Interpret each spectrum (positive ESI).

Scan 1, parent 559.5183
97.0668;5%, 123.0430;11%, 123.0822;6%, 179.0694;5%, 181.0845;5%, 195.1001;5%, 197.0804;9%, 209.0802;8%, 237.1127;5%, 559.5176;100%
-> Small ions: 123.0822 C8H11O+. Retention 710 s.

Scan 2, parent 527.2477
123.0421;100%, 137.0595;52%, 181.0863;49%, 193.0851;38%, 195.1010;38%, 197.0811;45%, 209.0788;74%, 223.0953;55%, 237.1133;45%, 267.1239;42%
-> Candidate ion formulas, none certain: C24H40NaO11+, score 0.10. Retention 781 s.

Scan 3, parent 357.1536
121.0635;12% = C6H10NaO+, 123.0424;38% = C5H8NaO2+, 137.0590;21% = C6H10NaO2+, 179.0675;10%, 181.0825;9%, 193.0883;9% = C11H13O3+, 197.0788;24% = C8H14NaO4+, 209.0797;100% = C9H14NaO4+, 223.1001;9%, 251.0945;21% = C13H15O5+
-> C15H26NaO8+; most likely C15H26O8 as [M+Na]+. No structure assigned. (p = 0.82). Retention 769 s.

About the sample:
Source: Zea mays
Mass spectrometer: maXis
Preparation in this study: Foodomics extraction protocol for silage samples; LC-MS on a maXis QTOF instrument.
Material: corn silage
Study: Corn silage samples 2017-2018
